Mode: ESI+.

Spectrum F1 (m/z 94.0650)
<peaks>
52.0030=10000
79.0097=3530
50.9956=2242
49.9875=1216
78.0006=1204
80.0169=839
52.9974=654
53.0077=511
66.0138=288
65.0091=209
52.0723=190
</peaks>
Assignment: Ion formula C6H8N+; adduct and structure open. Some main peaks are unassigned, so the spectrum may be mixed. It comes off at 19 s.

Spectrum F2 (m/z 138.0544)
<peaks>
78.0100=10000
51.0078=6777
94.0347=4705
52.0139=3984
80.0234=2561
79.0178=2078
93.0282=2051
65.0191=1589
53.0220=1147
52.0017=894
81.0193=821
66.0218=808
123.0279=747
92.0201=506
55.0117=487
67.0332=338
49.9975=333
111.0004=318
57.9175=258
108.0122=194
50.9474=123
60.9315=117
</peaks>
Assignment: Ion formula C7H8NO2+; adduct and structure open. Some main peaks are unassigned, so the spectrum may be mixed. It comes off at 19 s.

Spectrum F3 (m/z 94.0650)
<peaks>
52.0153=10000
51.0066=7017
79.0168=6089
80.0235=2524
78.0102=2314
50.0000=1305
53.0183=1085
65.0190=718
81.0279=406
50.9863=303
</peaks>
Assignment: Ion formula C6H8N+; adduct and structure open. Some main peaks are unassigned, so the spectrum may be mixed. It comes off at 19 s.

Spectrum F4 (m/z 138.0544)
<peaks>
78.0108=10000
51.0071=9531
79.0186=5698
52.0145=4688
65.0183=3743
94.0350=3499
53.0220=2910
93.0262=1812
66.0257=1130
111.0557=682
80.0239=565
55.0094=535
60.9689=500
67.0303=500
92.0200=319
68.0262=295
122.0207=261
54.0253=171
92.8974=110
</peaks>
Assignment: Ion formula C7H8NO2+; adduct and structure open. Some main peaks are unassigned, so the spectrum may be mixed. It comes off at 19 s.

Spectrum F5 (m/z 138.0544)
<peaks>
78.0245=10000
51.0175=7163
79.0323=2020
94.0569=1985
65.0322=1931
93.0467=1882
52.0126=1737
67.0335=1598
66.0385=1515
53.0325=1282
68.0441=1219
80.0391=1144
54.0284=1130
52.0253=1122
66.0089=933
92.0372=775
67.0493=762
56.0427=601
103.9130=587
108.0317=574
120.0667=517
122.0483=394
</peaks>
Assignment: Ion formula C7H8NO2+; adduct and structure open. Some main peaks are unassigned, so the spectrum may be mixed. It comes off at 20 s.

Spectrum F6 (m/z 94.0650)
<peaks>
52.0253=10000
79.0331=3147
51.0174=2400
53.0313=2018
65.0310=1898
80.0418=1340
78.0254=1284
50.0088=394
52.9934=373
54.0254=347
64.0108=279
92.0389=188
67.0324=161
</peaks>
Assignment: Ion formula C6H8N+; adduct and structure open. Some main peaks are unassigned, so the spectrum may be mixed. It comes off at 20 s.

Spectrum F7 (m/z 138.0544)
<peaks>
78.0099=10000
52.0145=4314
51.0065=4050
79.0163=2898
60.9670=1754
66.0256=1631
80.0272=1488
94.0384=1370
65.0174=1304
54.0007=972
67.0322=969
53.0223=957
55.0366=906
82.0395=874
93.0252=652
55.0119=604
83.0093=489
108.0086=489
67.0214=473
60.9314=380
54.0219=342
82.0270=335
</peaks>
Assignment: Ion formula C7H8NO2+; adduct and structure open. Some main peaks are unassigned, so the spectrum may be mixed. It comes off at 20 s.

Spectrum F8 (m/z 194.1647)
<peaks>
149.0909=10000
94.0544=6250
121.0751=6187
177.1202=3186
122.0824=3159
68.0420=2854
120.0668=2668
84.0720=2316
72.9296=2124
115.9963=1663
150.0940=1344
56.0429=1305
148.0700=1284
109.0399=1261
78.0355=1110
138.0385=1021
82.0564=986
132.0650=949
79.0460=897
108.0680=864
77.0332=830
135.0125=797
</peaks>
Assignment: Tentative composition C11H20N3+. A better scan would help confirm this. Some main peaks are unassigned, so the spectrum may be mixed. It comes off at 22 s.

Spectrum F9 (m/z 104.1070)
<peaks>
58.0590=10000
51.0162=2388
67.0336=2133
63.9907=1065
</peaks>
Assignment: Tentative composition C5H14NO+. A better scan would help confirm this. Some main peaks are unassigned, so the spectrum may be mixed. It comes off at 23 s.

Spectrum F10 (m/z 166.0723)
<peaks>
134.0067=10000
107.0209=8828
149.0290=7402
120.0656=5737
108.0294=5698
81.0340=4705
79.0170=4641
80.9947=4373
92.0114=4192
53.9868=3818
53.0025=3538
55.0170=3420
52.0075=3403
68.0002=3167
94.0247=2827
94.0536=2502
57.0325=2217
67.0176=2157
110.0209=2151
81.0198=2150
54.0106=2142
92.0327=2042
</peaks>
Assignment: Tentative composition C6H8N5O+. A better scan would help confirm this. Some main peaks are unassigned, so the spectrum may be mixed. It comes off at 23 s.

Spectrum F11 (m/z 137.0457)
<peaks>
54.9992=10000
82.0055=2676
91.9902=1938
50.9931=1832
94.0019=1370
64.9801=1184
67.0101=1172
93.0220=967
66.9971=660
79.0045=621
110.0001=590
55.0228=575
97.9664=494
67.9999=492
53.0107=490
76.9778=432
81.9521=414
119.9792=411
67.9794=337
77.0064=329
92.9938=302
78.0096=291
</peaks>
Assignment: Ion formula C5H5N4O+; adduct and structure open. A better scan would help confirm this. Some main peaks are unassigned, so the spectrum may be mixed. It comes off at 24 s.

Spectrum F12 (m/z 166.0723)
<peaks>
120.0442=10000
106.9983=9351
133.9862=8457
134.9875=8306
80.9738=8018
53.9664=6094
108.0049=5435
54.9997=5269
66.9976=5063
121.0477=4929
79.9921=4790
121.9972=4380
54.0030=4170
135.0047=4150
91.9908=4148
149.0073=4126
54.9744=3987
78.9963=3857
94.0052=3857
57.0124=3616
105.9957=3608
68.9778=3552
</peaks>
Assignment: Ion formula C6H8N5O+; adduct and structure open. A better scan would help confirm this. Some main peaks are unassigned, so the spectrum may be mixed. It comes off at 24 s.

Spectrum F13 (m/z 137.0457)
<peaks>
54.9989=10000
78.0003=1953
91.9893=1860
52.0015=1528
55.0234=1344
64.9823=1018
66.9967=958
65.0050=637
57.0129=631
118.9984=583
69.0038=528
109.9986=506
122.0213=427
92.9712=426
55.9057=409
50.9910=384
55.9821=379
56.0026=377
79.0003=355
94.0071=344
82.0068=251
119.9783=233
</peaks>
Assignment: Tentative composition C5H5N4O+. Some main peaks are unassigned, so the spectrum may be mixed. It comes off at 24 s.

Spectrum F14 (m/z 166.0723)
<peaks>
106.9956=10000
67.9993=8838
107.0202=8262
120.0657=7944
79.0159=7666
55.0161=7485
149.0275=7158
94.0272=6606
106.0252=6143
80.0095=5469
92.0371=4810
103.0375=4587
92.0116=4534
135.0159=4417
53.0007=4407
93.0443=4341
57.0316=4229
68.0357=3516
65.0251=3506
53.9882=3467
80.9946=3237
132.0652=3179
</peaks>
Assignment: Tentative composition C6H8N5O+. A better scan would help confirm this. Some main peaks are unassigned, so the spectrum may be mixed. It comes off at 24 s.

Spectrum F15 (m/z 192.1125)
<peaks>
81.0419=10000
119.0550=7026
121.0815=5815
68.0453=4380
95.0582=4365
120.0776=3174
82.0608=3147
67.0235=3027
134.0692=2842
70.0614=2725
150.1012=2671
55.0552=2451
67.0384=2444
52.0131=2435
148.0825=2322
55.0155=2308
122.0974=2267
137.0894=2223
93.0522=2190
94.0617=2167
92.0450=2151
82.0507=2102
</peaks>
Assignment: Mass differences fit C2H2O to 150.1012. Low-mass fragments fit 122.0974 C8H12N+, 55.0552 C4H7+. No confident formula. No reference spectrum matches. It comes off at 25 s.

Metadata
Organism listed for the study: Marine sponges, algae and tunicates
Study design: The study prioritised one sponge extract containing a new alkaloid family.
Sample: material: marine sponge n-BuOH extract; extract: n-BuOH partition of EtOH extract; method: UPLC-QTOF MS/MS, Agilent 6545
Study: Marine Specimens Lab
